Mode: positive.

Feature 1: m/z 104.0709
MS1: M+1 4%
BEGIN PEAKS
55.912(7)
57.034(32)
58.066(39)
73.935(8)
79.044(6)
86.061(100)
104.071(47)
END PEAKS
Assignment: [M+H]+ of C4H9NO2; best candidate, uncertain: 3-aminoisobutanoic acid, CC(CN)C(=O)O. (p = 0.61). Retention time: 2.6 min. CE 50.
Assigned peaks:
  57.034 C3H5O+ (loss of CH5NO)
  58.066 C3H8N+ (loss of CH2O2)
  86.061 C4H8NO+ (loss of H2O)
  104.071 precursor
Candidates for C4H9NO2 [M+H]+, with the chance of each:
  3-aminoisobutanoic acid, CC(CN)C(=O)O (0.61)
  not listed (0.39)

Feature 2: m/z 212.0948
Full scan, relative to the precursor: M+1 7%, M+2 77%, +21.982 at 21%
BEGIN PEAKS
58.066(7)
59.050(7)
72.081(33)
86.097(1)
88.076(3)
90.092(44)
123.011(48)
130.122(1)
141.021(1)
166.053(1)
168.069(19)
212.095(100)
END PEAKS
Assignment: Composition C7H18NO4S+; not identified further. Class: Organic sulfonic acids and derivatives. (p = 1.00). Retention time: 3.2 min. CE 50.
Assigned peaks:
  58.066 C3H8N+
  59.050 C3H7O+
  72.081 C4H10N+
  88.076 C4H10NO+
  90.092 C4H12NO+
  123.011 C3H7O3S+ (loss of C4H11NO)
  168.069 C5H14NO3S+ (loss of C2H4O)
  212.095 precursor
Candidates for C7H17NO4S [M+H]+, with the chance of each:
  C[N+](C)(CCO)CCCS(=O)(=O)[O-] (0.30)
  not listed (0.70)

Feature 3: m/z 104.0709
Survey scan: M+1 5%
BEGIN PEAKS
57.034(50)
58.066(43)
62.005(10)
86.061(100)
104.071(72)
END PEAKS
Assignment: [M+H]+ of C4H9NO2; best candidate, uncertain: 3-aminoisobutanoic acid, CC(CN)C(=O)O. (p = 0.62). Retention time: 3.2 min. CE 50.
Assigned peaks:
  57.034 C3H5O+ (loss of CH5NO)
  58.066 C3H8N+ (loss of CH2O2)
  86.061 C4H8NO+ (loss of H2O)
  104.071 precursor
Candidates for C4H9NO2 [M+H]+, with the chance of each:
  3-aminoisobutanoic acid, CC(CN)C(=O)O (0.62)
  not listed (0.38)

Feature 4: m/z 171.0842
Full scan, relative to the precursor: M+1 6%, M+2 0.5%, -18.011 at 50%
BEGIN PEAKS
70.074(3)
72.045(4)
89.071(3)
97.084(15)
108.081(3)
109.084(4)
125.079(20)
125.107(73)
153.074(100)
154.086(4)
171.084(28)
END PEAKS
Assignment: Precursor loses H2O to 153.074, CH2O2 to 125.079, C2H2O3 to 97.084. Low-mass fragments fit 125.107 C7H13N2+. Formula: undetermined. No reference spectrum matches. Retention time: 3.3 min. CE 50.

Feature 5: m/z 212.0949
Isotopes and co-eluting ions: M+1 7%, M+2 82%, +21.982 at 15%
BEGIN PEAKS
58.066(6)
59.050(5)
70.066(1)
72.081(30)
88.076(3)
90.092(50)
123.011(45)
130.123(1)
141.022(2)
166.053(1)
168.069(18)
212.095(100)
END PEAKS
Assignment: Composition C7H18NO4S+; not identified further. Class: Organic sulfonic acids and derivatives. (p = 1.00). Retention time: 3.9 min. CE 50.
Assigned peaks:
  58.066 C3H8N+
  59.050 C3H7O+
  72.081 C4H10N+
  88.076 C4H10NO+
  90.092 C4H12NO+
  123.011 C3H7O3S+ (loss of C4H11NO)
  168.069 C5H14NO3S+ (loss of C2H4O)
  212.095 precursor
Candidates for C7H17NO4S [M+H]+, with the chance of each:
  C[N+](C)(CCO)CCCS(=O)(=O)[O-] (0.30)
  not listed (0.70)

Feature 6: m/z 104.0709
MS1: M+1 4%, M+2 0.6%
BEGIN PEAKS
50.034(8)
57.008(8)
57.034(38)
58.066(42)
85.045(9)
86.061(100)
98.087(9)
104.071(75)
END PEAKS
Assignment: [M+H]+ of C4H9NO2; best candidate, uncertain: 3-aminoisobutanoic acid, CC(CN)C(=O)O. (p = 0.61). Retention time: 3.9 min. CE 50.
Assigned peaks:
  57.034 C3H5O+ (loss of CH5NO)
  58.066 C3H8N+ (loss of CH2O2)
  86.061 C4H8NO+ (loss of H2O)
  104.071 precursor
Candidates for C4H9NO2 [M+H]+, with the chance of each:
  3-aminoisobutanoic acid, CC(CN)C(=O)O (0.61)
  not listed (0.39)

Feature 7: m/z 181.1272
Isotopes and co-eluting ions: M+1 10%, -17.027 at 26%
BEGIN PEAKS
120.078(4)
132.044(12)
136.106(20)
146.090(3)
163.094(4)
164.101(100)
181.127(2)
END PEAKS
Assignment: Precursor loses NH3 to 164.101, CH3NO to 136.106. Formula: undetermined. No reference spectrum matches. Retention time: 4.1 min. CE 50.

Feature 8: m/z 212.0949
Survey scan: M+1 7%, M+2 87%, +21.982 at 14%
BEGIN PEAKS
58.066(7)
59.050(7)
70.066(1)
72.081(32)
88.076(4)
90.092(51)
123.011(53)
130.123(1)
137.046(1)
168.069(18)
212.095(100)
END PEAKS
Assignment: Composition C7H18NO4S+; not identified further. Class: Organic sulfonic acids and derivatives. (p = 1.00). Retention time: 4.5 min. CE 50.
Assigned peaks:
  58.066 C3H8N+
  59.050 C3H7O+
  72.081 C4H10N+
  88.076 C4H10NO+
  90.092 C4H12NO+
  123.011 C3H7O3S+ (loss of C4H11NO)
  168.069 C5H14NO3S+ (loss of C2H4O)
  212.095 precursor
Candidates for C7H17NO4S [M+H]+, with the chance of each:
  C[N+](C)(CCO)CCCS(=O)(=O)[O-] (0.30)
  not listed (0.70)

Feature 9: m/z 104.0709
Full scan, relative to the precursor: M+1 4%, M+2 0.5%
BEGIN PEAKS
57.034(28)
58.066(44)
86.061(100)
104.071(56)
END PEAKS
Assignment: [M+H]+ of C4H9NO2; best candidate, uncertain: 3-aminoisobutanoic acid, CC(CN)C(=O)O. (p = 0.62). Retention time: 4.6 min. CE 50.
Assigned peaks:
  57.034 C3H5O+ (loss of CH5NO)
  58.066 C3H8N+ (loss of CH2O2)
  86.061 C4H8NO+ (loss of H2O)
  104.071 precursor
Candidates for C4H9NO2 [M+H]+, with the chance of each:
  3-aminoisobutanoic acid, CC(CN)C(=O)O (0.62)
  not listed (0.38)

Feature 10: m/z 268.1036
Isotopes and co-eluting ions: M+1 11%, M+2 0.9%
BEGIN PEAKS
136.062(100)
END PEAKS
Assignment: Likely Adenosine, Nc1ncnc2c1ncn2C1OC(CO)C(O)C1O (C10H13N5O4, [M+H]+). (p = 0.78). Retention time: 4.8 min. CE 50.
Assigned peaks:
  136.062 C5H6N5+ protonated adenine
Candidates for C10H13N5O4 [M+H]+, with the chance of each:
  Adenosine, Nc1ncnc2c1ncn2C1OC(CO)C(O)C1O (0.78)
  not listed (0.22)

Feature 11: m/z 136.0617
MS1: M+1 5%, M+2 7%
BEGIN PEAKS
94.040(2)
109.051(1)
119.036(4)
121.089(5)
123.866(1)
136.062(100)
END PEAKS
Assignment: Composition C5H6N5+; not identified further. Class: Imidazopyrimidines. (p = 1.00). Retention time: 4.8 min. CE 50.
Assigned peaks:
  94.040 C4H4N3+ (loss of CH2N2)
  109.051 C4H5N4+ (loss of HCN)
  119.036 C5H3N4+ (loss of NH3)
  136.062 precursor

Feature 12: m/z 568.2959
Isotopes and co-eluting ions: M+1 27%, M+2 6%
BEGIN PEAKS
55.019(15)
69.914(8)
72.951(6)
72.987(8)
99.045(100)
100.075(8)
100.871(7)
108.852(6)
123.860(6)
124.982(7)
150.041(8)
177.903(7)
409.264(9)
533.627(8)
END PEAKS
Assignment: Tentative composition C25H46NO13+. (p = 0.73). Retention time: 4.8 min. CE 50.
Assigned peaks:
  55.019 C3H3O+
  99.045 C5H7O2+
  100.075 C5H10NO+
  150.041 C4H8NO5+

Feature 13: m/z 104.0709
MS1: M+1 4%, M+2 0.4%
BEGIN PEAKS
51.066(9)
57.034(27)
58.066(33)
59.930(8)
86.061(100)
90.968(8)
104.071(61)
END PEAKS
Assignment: [M+H]+ of C4H9NO2; best candidate, uncertain: 3-aminoisobutanoic acid, CC(CN)C(=O)O. (p = 0.61). Retention time: 5.3 min. CE 50.
Assigned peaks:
  57.034 C3H5O+ (loss of CH5NO)
  58.066 C3H8N+ (loss of CH2O2)
  86.061 C4H8NO+ (loss of H2O)
  104.071 precursor
Candidates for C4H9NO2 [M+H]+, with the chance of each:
  3-aminoisobutanoic acid, CC(CN)C(=O)O (0.61)
  not listed (0.39)

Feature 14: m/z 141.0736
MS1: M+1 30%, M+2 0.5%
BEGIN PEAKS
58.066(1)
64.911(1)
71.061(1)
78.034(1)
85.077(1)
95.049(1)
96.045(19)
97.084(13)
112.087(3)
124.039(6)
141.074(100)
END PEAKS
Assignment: Precursor loses CO2 to 97.084. Formula: undetermined. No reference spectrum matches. Retention time: 5.4 min. CE 50.

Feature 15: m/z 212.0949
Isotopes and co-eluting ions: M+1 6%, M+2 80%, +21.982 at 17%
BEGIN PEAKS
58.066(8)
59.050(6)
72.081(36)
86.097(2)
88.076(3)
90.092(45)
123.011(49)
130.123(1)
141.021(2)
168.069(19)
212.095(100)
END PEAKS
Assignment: Composition C7H18NO4S+; not identified further. Class: Organic sulfonic acids and derivatives. (p = 1.00). Retention time: 5.5 min. CE 50.
Assigned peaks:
  58.066 C3H8N+
  59.050 C3H7O+
  72.081 C4H10N+
  88.076 C4H10NO+
  90.092 C4H12NO+
  123.011 C3H7O3S+ (loss of C4H11NO)
  141.021 C3H9O4S+ (loss of C4H9N)
  168.069 C5H14NO3S+ (loss of C2H4O)
  212.095 precursor
Candidates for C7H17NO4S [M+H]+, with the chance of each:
  C[N+](C)(CCO)CCCS(=O)(=O)[O-] (0.30)
  not listed (0.70)

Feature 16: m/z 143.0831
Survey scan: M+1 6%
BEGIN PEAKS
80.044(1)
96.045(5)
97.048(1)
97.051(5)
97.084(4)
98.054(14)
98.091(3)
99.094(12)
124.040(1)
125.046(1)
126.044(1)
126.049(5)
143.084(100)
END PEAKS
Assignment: Precursor loses CO2 to 99.094. Low-mass fragments fit 96.045 C5H6NO+. Formula: undetermined. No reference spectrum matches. Retention time: 5.9 min. CE 50.

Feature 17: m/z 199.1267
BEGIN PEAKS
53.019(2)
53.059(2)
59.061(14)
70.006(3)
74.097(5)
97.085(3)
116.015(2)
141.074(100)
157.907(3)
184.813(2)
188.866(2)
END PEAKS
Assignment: Ranked ion formulas (unconfirmed): C10H19N2S+ (score 0.11, explains 42%). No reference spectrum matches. Retention time: 6.1 min. CE 50.

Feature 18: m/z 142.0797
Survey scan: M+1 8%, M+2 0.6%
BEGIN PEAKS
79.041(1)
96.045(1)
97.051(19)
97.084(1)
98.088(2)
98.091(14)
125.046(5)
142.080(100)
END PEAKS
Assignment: Precursor loses CO2 to 98.091. Formula: undetermined. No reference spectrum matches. Retention time: 6.2 min. CE 50.

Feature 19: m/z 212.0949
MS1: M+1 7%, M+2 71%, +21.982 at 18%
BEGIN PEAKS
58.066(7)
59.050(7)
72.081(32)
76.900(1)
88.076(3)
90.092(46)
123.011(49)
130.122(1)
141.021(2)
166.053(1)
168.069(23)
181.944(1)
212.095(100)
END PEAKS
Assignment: Composition C7H18NO4S+; not identified further. (p = 1.00). Retention time: 6.2 min. CE 50.
Assigned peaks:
  58.066 C3H8N+
  59.050 C3H7O+
  72.081 C4H10N+
  88.076 C4H10NO+
  90.092 C4H12NO+
  123.011 C3H7O3S+ (loss of C4H11NO)
  168.069 C5H14NO3S+ (loss of C2H4O)
  212.095 precursor
Candidates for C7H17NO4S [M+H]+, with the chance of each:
  C[N+](C)(CCO)CCCS(=O)(=O)[O-] (0.30)
  not listed (0.70)

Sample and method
Instrument: Q Exactive
Preparation in this study: Cells on glass fiber filters extracted with 40:40:20 methanol:acetonitrile:water with 0.01% formic acid, dried, reconstituted in water; HILIC (SeQuant ZIC-pHILIC) LC-MS on Q Exactive HF-X, polarity switching, 60-900 m/z.
Method: HILIC positive mode
Run type: pooled QC
Run details: chromatography: HILIC; SeQuant ZIC- pHILIC (150 x 2.1mm,5um); material: Bacterial cells
Dataset: Homarine catabolism: Ruegeria pomeroyi DSS-3 comparative metabolomics under homarine and glucose supported growth
Repository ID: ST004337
